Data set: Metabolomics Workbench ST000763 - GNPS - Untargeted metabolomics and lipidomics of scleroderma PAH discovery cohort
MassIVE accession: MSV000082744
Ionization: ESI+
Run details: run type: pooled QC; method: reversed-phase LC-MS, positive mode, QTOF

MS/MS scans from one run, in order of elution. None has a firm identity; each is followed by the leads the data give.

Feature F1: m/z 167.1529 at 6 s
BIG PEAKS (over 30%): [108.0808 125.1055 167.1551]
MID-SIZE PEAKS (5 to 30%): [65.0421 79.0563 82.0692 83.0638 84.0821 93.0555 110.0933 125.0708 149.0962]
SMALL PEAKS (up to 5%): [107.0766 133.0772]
Mass differences fit C3H6 to 125.1055, C3H9N to 108.0808. By mass alone: 108.0808 C7H10N+. No formula scored well. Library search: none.

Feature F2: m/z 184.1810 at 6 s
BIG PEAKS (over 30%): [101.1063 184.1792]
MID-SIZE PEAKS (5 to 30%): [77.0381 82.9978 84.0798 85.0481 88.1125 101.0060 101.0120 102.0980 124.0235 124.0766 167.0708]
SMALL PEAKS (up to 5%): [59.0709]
By mass alone: 88.1125 C5H14N+, 84.0798 C5H10N+. No formula scored well. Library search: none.

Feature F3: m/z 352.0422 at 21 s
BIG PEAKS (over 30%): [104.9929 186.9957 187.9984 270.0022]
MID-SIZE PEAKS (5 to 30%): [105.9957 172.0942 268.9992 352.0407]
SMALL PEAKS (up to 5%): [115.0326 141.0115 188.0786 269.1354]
[M+H]+ of C14H13N3O4S2, probably Meloxicam, Cc1cnc(NC(=O)C2=C(O)c3ccccc3S(=O)(=O)N2C)s1. Estimated probability 0.86.
Structure candidates for C14H13N3O4S2 [M+H]+, most likely first: Meloxicam, Cc1cnc(NC(=O)C2=C(O)c3ccccc3S(=O)(=O)N2C)s1 0.86; none of these 0.14

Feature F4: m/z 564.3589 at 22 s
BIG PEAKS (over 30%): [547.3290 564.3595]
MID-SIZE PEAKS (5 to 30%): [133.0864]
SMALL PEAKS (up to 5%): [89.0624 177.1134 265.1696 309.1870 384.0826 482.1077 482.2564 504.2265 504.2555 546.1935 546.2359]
Best ion formula, uncertain: C24H54NO13+. This scan alone may not settle the call.

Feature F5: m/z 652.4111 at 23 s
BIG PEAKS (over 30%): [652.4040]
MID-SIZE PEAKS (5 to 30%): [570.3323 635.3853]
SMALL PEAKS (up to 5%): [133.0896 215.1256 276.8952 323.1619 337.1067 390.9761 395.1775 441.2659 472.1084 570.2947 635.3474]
Mass differences fit NH3 to 635.3853. Candidate ion formulas, none certain: C41H54N3O4+, score 0.20. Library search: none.

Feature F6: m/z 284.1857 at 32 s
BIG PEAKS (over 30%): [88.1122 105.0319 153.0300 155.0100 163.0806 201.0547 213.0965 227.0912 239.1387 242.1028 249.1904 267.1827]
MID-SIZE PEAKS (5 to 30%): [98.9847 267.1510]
By mass alone: 88.1122 C5H14N+. No formula scored well. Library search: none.

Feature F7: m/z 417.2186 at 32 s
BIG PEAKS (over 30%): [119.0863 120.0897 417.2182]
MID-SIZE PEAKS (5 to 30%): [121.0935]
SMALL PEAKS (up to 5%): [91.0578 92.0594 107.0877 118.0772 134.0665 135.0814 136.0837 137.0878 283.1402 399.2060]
By mass alone: 135.0814 C9H11O+, 119.0863 C9H11+. No formula scored well. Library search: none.

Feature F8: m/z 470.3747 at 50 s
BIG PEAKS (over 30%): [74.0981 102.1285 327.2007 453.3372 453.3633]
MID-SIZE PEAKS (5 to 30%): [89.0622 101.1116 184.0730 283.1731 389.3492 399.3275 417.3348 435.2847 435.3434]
By mass alone: 102.1285 C6H16N+. No formula scored well. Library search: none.

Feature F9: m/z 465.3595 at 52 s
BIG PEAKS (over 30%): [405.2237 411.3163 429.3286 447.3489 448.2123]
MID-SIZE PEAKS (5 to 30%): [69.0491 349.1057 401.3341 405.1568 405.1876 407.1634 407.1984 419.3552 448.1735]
Best ion formula, uncertain: C28H49O5+. This scan alone may not settle the call.

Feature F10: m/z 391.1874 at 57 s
BIG PEAKS (over 30%): [391.1856 [C23H28NaO4+ (precursor)]]
MID-SIZE PEAKS (5 to 30%): [145.0989 149.0239 [C8H5O3+] 173.0955 [C12H13O+]]
SMALL PEAKS (up to 5%): [167.0276 241.1080 241.1237 [C16H17O2+] 241.1316 261.1463 [C14H22NaO3+] 271.1453 335.0986 373.9571]
Best ion formula, uncertain: C23H28NaO4+. This ion alone may not settle the call. Estimated probability 0.81.

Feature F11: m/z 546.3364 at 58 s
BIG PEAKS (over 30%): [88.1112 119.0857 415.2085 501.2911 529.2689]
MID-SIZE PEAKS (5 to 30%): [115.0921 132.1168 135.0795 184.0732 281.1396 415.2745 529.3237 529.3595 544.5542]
By mass alone: 119.0857 C9H11+, 88.1112 C5H14N+. No formula scored well. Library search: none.

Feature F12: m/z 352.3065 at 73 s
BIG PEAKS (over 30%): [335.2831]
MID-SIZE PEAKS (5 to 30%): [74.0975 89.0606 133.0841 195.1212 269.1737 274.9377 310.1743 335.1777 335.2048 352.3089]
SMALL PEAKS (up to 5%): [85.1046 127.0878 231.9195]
By mass alone: 89.0606 C4H9O2+, 74.0975 C4H12N+. No formula scored well. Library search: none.

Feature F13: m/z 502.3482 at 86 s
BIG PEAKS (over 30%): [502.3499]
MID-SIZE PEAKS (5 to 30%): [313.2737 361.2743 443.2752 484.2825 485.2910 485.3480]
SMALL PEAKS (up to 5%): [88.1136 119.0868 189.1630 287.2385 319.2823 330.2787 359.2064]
Mass differences fit C3H9N to 443.2752. By mass alone: 119.0868 C9H11+. No formula scored well. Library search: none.

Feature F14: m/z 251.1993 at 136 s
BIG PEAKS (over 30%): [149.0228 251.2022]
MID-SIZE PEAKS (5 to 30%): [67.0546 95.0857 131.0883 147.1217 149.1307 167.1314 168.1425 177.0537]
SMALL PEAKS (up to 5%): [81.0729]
Best ion formula, uncertain: C16H27O2+. This scan alone may not settle the call.

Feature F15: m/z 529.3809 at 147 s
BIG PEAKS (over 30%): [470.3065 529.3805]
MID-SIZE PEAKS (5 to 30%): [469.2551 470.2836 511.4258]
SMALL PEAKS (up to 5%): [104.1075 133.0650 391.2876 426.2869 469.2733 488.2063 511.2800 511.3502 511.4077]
Mass differences fit C3H9N to 470.3065. By mass alone: 104.1075 C5H14NO+. No formula scored well. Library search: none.
